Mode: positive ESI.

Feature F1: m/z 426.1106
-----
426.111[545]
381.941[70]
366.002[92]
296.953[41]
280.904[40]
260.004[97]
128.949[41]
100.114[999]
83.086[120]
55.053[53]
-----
Low-mass fragments fit 83.086 C6H11+, 55.053 C4H7+. Formula: undetermined. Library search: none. RT = 7 s

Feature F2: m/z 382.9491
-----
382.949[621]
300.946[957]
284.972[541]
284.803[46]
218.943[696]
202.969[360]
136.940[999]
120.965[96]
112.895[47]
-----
Likely inorganic or metal-containing ion. RT = 23 s

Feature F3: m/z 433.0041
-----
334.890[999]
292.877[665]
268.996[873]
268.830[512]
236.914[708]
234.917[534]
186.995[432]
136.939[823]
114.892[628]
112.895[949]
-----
Likely inorganic or metal-containing ion. RT = 23 s

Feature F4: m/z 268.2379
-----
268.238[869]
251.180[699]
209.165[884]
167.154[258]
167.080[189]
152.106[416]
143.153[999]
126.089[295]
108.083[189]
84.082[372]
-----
Mass differences fit C3H9N to 209.165. Low-mass fragments fit 167.154 C10H19N2+. Formula: undetermined. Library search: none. RT = 6 s

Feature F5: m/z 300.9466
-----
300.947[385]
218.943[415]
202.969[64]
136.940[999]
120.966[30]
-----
Likely inorganic or metal-containing ion. RT = 22 s

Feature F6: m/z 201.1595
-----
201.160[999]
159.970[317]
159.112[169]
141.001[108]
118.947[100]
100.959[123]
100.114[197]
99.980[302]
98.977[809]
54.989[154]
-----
Ion formula probably C10H21N2O2+. This spectrum alone may not be enough to confirm it. RT = 6 s

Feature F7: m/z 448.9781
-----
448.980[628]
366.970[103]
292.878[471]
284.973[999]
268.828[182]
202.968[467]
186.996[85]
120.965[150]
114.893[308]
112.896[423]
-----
Likely inorganic or metal-containing ion. RT = 23 s

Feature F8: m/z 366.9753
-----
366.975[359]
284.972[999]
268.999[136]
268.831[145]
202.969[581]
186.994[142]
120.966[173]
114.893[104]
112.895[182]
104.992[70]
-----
Likely inorganic or metal-containing ion. RT = 22 s

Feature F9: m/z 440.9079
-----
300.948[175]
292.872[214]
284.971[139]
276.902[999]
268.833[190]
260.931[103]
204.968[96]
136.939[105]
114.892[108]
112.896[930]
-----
Likely inorganic or metal-containing ion. RT = 23 s

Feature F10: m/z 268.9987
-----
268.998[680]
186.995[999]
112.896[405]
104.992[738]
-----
Probably not a sample metabolite as such: salt cluster ion, C6H9O6Na4+. RT = 22 s

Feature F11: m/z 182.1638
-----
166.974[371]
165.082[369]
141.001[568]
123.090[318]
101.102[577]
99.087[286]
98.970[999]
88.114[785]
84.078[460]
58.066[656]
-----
Mass differences fit C3H9N to 123.090. Low-mass fragments fit 58.066 C3H8N+. Formula: undetermined. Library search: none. RT = 5 s

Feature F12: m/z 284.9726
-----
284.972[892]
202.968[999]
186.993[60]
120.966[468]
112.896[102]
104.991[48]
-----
Likely inorganic or metal-containing ion. RT = 22 s

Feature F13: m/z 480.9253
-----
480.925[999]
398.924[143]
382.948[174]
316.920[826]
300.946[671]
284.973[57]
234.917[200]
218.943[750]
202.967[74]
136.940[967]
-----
Likely inorganic or metal-containing ion. RT = 23 s

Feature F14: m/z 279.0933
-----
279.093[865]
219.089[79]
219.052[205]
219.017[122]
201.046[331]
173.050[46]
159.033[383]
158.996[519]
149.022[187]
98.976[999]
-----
Ion formula C18H16OP+; adduct and structure open. Much of the strong signal is not assigned to this ion. RT = 9 s

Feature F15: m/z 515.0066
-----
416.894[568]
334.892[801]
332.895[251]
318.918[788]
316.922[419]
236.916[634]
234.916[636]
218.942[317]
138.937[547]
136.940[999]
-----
Likely inorganic or metal-containing ion. RT = 23 s

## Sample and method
Source: Homo sapiens
Study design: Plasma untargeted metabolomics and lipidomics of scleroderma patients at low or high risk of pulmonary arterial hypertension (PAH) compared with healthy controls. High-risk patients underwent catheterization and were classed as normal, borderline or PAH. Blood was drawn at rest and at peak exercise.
Run details: treatment: peak exercise; material: plasma; clinical group: scleroderma with PAH; method: reversed-phase LC-MS, positive mode, QTOF
Data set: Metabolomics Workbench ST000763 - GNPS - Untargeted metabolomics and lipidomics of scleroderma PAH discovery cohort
